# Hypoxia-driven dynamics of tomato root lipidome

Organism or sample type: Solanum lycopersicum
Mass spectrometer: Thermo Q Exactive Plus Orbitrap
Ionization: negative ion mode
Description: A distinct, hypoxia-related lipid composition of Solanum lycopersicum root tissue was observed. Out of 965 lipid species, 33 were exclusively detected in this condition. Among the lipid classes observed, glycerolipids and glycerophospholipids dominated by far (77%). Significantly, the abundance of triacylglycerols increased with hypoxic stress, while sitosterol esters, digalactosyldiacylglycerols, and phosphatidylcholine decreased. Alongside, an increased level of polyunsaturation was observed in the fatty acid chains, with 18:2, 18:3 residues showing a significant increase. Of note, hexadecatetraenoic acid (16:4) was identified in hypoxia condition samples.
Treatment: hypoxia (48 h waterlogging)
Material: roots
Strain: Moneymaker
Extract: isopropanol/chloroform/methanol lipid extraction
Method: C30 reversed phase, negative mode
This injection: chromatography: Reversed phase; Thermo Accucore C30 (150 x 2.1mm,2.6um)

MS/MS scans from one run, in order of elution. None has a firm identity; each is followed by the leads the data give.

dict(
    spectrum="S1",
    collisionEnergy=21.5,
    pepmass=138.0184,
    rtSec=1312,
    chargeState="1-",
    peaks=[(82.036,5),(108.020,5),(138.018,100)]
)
Reads as inorganic or metal-containing ion. A better scan would help confirm this.

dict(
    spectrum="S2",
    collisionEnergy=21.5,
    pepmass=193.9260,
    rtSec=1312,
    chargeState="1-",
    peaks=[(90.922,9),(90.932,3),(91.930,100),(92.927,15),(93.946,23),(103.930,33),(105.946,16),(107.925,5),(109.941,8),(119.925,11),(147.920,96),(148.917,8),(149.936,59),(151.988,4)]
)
Reads as inorganic or metal-containing ion.

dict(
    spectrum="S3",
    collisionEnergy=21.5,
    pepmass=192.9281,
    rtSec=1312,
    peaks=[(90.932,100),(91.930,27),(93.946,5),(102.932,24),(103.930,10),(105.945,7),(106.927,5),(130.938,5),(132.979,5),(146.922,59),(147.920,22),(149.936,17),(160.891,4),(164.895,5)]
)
Reads as inorganic or metal-containing ion.

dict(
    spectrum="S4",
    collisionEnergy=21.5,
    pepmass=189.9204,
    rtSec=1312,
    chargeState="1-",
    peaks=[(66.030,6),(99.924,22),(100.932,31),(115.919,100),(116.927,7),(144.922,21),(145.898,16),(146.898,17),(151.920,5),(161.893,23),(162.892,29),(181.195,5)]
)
Reads as inorganic or metal-containing ion.

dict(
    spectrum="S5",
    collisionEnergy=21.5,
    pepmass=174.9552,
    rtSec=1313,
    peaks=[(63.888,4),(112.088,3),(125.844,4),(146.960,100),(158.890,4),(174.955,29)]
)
Reads as inorganic or metal-containing ion. A better scan would help confirm this.

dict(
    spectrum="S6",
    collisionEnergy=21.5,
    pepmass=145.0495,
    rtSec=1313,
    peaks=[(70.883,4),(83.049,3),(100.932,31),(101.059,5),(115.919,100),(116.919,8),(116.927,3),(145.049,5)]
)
Reads as inorganic or metal-containing ion. The spectrum may be mixed.

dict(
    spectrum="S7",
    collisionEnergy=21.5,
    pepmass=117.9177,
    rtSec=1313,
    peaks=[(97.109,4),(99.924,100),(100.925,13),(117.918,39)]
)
Reads as inorganic or metal-containing ion. A better scan would help confirm this. The spectrum may be mixed.

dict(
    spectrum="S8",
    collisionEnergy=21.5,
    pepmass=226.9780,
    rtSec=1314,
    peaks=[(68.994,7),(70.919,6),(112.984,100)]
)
Reads as inorganic or metal-containing ion. A better scan would help confirm this.

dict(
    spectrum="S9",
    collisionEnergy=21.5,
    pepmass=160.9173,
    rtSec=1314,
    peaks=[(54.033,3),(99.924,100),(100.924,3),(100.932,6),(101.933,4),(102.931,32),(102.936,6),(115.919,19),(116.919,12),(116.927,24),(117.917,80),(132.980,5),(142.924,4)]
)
Reads as inorganic or metal-containing ion. The spectrum may be mixed.

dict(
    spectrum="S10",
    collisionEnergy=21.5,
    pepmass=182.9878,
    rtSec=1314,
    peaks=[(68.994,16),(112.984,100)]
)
Reads as inorganic or metal-containing ion. A better scan would help confirm this.

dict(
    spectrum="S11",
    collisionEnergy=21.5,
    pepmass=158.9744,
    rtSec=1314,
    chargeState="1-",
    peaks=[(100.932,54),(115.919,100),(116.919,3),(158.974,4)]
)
Reads as inorganic or metal-containing ion.

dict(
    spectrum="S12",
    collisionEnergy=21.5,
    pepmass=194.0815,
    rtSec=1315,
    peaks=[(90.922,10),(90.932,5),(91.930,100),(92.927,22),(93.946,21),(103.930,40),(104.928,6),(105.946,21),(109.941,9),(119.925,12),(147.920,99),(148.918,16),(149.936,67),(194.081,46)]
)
Reads as inorganic or metal-containing ion. The spectrum may be mixed.

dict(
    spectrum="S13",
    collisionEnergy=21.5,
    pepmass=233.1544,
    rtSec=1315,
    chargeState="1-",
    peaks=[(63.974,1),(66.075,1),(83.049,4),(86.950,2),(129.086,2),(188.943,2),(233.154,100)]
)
Reads as inorganic or metal-containing ion. A better scan would help confirm this.

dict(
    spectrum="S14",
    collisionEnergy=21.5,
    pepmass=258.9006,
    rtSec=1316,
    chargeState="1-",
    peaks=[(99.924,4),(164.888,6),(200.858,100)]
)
Reads as inorganic or metal-containing ion. A better scan would help confirm this.

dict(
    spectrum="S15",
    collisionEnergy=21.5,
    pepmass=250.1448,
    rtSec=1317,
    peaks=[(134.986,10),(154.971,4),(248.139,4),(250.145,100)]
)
Reads as inorganic or metal-containing ion. A better scan would help confirm this.
